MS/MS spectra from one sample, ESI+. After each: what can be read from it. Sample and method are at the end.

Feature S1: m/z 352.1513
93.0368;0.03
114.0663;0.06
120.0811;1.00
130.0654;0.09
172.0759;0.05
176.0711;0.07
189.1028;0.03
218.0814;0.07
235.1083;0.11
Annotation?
Tentative composition C16H22N3O6+. A better scan would help confirm this. (p = 0.65). Collision energy 40.
Annotated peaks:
  235.1083 C12H15N2O3+
  218.0814 C12H12NO3+
  176.0711 C10H10NO2+
  172.0759 C11H10NO+
  130.0654 C9H8N+
  120.0811 C8H10N+
  114.0663 C4H8N3O+

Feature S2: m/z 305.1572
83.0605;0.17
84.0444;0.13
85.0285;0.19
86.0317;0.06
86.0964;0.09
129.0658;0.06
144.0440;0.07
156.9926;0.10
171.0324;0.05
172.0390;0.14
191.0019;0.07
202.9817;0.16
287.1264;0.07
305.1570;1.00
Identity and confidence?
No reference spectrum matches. Formula: undetermined. Small ions: 129.0658 C5H9N2O2+, 86.0964 C5H12N+, 85.0285 C4H5O2+, 84.0444 C4H6NO+, 83.0605 C4H7N2+. Commonly read as 86.0964 (leucine or isoleucine immonium), 84.0444 (glutamate or glutamine fragment), though other structures fit. Collision energy 40.

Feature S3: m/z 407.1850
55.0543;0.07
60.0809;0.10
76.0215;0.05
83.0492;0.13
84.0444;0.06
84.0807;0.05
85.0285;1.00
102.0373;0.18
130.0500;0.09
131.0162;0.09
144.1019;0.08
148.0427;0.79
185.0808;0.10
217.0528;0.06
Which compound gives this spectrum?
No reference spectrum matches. Formula candidates: C17H31N2O7S+ (score 0.60, explains 100%). Under C17H31N2O7S+: fragment formulas: 217.0528 C9H13O4S+, 185.0808 C9H13O4+, 148.0427 C5H10NO2S+, 144.1019 C7H14NO2+, 131.0162 C5H7O2S+, 130.0500 C5H8NO3+, 102.0373 C4H8NS+, 85.0285 C4H5O2+, 84.0807 C5H10N+, 84.0444 C4H6NO+, 83.0492 C5H7O+, 76.0215 C2H6NS+, 60.0809 C3H10N+, 55.0543 C4H7+. Collision energy 50.

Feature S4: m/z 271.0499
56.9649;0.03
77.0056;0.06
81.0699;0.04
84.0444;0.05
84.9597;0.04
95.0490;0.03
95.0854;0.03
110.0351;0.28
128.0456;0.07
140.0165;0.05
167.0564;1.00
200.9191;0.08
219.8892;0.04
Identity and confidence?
Reads as siloxane background ion. (p = 0.95). Collision energy 40.

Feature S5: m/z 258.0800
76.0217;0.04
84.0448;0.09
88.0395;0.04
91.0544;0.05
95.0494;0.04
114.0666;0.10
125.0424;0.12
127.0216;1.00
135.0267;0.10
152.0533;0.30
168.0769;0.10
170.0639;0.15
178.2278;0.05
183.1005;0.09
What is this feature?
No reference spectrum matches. Formula candidates: C11H16NO4S+ (score 0.39, explains 75%). Small ions: 84.0448 C4H6NO+. Collision energy 40.

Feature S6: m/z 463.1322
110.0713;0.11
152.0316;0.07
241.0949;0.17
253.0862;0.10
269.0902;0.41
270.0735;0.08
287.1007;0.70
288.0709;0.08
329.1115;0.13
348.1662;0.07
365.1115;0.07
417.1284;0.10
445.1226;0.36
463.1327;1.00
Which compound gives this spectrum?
Tentative composition C19H24N2NaO10+. (p = 0.82). Collision energy 30.
Annotated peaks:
  463.1327 precursor
  445.1226 C19H22N2NaO9+
  417.1284 C18H22N2NaO8+
  329.1115 C15H18N2NaO5+
  288.0709 C11H14NO8+
  287.1007 C13H16N2NaO4+
  270.0735 C13H13NNaO4+
  269.0902 C13H14N2NaO3+
  253.0862 C16H13O3+
  241.0949 C12H14N2NaO2+
  152.0316 C5H7NNaO3+

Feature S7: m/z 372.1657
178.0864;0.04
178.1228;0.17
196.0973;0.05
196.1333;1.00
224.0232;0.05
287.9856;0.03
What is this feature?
Tentative composition C17H26NO8+. (p = 0.69). Collision energy 30.
Annotated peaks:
  196.1333 C11H18NO2+
  196.0973 C10H14NO3+
  178.1228 C11H16NO+

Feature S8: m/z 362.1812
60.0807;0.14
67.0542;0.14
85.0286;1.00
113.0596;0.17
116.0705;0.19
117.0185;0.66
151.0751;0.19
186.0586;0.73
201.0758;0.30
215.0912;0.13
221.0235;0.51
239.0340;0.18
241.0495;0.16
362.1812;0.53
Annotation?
Tentative composition C16H28NO8+. (p = 0.57). Collision energy 30.
Annotated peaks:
  362.1812 precursor
  215.0912 C10H15O5+
  201.0758 C9H13O5+
  151.0751 C9H11O2+
  117.0185 C4H5O4+
  116.0705 C5H10NO2+
  113.0596 C6H9O2+
  85.0286 C4H5O2+
  67.0542 C5H7+
  60.0807 C3H10N+

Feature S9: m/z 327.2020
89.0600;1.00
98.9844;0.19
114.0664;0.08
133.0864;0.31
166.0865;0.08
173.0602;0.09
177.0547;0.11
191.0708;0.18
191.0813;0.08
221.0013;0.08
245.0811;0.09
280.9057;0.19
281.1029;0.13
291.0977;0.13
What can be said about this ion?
Tentatively heptaethylene glycol, OCCOCCOCCOCCOCCOCCOCCO (C14H30O8, [M+H]+). (p = 0.62). Collision energy 30.
Possible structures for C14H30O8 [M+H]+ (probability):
  heptaethylene glycol, OCCOCCOCCOCCOCCOCCOCCO: 0.62
  none of these: 0.38
Annotated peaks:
  133.0864 C6H13O3+
  89.0600 C4H9O2+

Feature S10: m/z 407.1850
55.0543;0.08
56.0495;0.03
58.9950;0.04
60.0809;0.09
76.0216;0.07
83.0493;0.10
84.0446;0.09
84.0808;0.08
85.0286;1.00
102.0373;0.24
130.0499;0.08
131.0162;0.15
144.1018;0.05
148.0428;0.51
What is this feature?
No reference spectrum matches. Formula candidates: C17H31N2O7S+ (score 0.63, explains 100%). Under C17H31N2O7S+: assigned ions: 148.0428 C5H10NO2S+, 144.1018 C7H14NO2+, 131.0162 C5H7O2S+, 130.0499 C5H8NO3+, 102.0373 C4H8NS+, 85.0286 C4H5O2+, 84.0808 C5H10N+, 84.0446 C4H6NO+, 83.0493 C5H7O+, 76.0216 C2H6NS+, 60.0809 C3H10N+, 55.0543 C4H7+. Collision energy 60.

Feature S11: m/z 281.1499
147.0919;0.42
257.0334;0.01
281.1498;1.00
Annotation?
Tentative composition C14H21N2O4+. (p = 0.77). Collision energy 30.
Annotated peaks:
  281.1498 precursor
  147.0919 C9H11N2+

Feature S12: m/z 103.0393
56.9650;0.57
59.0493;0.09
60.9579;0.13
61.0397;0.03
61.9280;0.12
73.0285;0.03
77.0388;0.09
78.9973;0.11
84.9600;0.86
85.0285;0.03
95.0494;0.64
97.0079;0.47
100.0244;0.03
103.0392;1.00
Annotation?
The ion is C4H7O3+. A better scan would help confirm this. Much of the strong signal is not assigned to this ion. Collision energy 25.

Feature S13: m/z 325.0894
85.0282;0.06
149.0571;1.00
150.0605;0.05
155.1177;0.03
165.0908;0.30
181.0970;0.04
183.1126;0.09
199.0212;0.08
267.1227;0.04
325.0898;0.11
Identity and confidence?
Likely formula C13H18O8 ([M+Na]+, ion C13H18NaO8+). (p = 0.89). Collision energy 25.
Annotated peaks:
  325.0898 precursor
  199.0212 C6H8NaO6+
  165.0908 C10H13O2+
  149.0571 C7H10NaO2+
  85.0282 C4H5O2+

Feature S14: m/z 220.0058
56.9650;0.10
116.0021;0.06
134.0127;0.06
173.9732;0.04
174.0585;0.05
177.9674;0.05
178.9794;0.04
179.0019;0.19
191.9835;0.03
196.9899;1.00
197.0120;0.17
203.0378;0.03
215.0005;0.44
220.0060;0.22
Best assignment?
Likely iron adduct ion: FeC9H10NO2+. (p = 0.55). Collision energy 20.

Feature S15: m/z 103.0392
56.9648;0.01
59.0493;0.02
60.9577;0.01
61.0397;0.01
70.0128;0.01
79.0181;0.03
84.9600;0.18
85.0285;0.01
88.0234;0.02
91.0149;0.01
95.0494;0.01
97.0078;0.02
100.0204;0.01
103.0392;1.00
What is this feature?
Likely formula C4H6O3 ([M+H]+, ion C4H7O3+). Collision energy 10.

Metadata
Study organism: Homo sapiens
Data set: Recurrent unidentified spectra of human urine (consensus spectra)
